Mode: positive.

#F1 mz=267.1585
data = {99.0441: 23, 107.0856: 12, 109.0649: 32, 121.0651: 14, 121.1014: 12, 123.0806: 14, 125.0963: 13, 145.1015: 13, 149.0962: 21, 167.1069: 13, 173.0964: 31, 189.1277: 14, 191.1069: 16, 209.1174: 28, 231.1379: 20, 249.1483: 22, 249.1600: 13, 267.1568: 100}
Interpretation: Mass differences fit H2O to 249.1483, 2 H2O to 231.1379, C6H10O4 to 121.1014. Small ions: 167.1069 C10H15O2+, 149.0962 C10H13O+, 145.1015 C11H13+, 125.0963 C8H13O+, 123.0806 C8H11O+, 121.1014 C9H13+, 121.0651 C8H9O+, 109.0649 C7H9O+, 107.0856 C8H11+, 99.0441 C5H7O2+. Retention 2.4 min.

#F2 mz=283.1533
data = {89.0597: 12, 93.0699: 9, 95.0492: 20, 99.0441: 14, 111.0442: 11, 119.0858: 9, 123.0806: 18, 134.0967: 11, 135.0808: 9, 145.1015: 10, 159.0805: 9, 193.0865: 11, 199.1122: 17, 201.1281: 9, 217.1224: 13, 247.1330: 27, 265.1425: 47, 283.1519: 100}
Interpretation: Mass differences fit H2O to 265.1425, 2 H2O to 247.1330. Small ions: 145.1015 C11H13+, 135.0808 C9H11O+, 134.0967 C9H12N+, 123.0806 C8H11O+, 119.0858 C9H11+, 111.0442 C6H7O2+, 99.0441 C5H7O2+, 95.0492 C6H7O+, 93.0699 C7H9+, 89.0597 C4H9O2+. Possible markers: 89.0597 (polyethylene glycol unit). Retention 2.5 min.

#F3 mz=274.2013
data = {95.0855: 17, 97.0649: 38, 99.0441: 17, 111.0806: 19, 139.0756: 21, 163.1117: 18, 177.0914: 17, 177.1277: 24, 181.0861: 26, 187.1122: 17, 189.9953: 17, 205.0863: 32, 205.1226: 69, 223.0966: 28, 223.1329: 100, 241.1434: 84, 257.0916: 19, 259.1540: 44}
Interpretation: Tentative composition C14H28NO4+. A better scan would help confirm this. Much of the strong signal is not assigned to this ion. Retention 2.5 min.

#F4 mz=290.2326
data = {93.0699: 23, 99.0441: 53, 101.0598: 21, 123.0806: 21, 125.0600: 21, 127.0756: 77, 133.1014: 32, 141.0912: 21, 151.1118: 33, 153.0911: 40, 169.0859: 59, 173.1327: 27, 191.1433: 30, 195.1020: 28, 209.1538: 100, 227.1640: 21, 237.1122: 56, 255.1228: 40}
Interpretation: Tentative composition C15H32NO4+. Retention 2.5 min.
Annotated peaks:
  93.0699 = C7H9+
  99.0441 = C5H7O2+
  101.0598 = C5H9O2+
  123.0806 = C8H11O+
  125.0600 = C7H9O2+
  127.0756 = C7H11O2+
  133.1014 = C10H13+
  141.0912 = C8H13O2+
  151.1118 = C10H15O+
  153.0911 = C9H13O2+
  173.1327 = C13H17+
  191.1433 = C13H19O+ (loss of C2H13NO3)
  209.1538 = C13H21O2+ (loss of C2H11NO2)
  227.1640 = C13H23O3+ (loss of C2H9NO)

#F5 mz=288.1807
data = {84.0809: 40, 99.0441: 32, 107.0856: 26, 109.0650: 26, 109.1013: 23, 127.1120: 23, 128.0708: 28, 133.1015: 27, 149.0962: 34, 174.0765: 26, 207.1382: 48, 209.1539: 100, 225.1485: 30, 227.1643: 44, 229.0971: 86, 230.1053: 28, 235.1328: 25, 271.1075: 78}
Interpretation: Likely formula C14H25NO5 ([M+H]+, ion C14H26NO5+). A better scan would help confirm this. Retention 2.7 min.
Annotated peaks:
  84.0809 = C5H10N+
  99.0441 = C5H7O2+
  107.0856 = C8H11+
  109.0650 = C7H9O+
  109.1013 = C8H13+
  127.1120 = C8H15O+
  128.0708 = C6H10NO2+
  133.1015 = C10H13+
  149.0962 = C10H13O+
  174.0765 = C7H12NO4+
  207.1382 = C13H19O2+ (loss of CH7NO3)
  209.1539 = C13H21O2+ (loss of CH5NO3)
  225.1485 = C13H21O3+ (loss of CH5NO2)
  227.1643 = C13H23O3+ (loss of CH3NO2)
  235.1328 = C14H19O3+ (loss of 2 H2O + NH3)

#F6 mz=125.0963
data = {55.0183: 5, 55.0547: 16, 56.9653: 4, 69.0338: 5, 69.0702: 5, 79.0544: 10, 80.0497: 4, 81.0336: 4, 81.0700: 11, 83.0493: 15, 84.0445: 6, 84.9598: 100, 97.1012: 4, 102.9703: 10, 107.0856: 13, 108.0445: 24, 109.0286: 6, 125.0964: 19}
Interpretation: Likely formula C8H12O ([M+H]+, ion C8H13O+). Much of the strong signal is not assigned to this ion. Retention 2.7 min.

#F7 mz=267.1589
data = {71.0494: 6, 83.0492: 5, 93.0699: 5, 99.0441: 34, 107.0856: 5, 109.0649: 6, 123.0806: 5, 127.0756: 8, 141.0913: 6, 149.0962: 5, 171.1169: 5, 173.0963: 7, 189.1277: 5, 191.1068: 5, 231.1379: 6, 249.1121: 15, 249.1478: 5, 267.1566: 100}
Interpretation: Mass differences fit H2O to 249.1478, 2 H2O to 231.1379. Small ions: 149.0962 C10H13O+, 141.0913 C8H13O2+, 127.0756 C7H11O2+, 123.0806 C8H11O+, 109.0649 C7H9O+, 107.0856 C8H11+, 99.0441 C5H7O2+, 93.0699 C7H9+, 83.0492 C5H7O+, 71.0494 C4H7O+. Retention 2.8 min.

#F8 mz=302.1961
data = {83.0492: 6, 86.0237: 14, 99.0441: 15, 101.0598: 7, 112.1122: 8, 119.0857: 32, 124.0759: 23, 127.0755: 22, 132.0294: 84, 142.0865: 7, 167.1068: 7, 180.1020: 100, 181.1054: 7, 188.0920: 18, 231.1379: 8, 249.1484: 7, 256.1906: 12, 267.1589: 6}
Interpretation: Tentative composition C15H28NO5+. Retention 2.9 min.
Annotated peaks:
  83.0492 = C5H7O+
  86.0237 = C3H4NO2+
  99.0441 = C5H7O2+
  101.0598 = C5H9O2+
  112.1122 = C7H14N+
  119.0857 = C9H11+
  124.0759 = C7H10NO+
  127.0755 = C7H11O2+
  132.0294 = C4H6NO4+
  142.0865 = C7H12NO2+
  167.1068 = C10H15O2+
  188.0920 = C8H14NO4+
  231.1379 = C15H19O2+ (loss of H9NO3)
  249.1484 = C15H21O3+ (loss of 2 H2O + NH3)
  256.1906 = C14H26NO3+ (loss of CH2O2)
  267.1589 = C15H23O4+ (loss of H2O + NH3)

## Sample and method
Organism: Homo sapiens
MS platform: Q Exactive
Study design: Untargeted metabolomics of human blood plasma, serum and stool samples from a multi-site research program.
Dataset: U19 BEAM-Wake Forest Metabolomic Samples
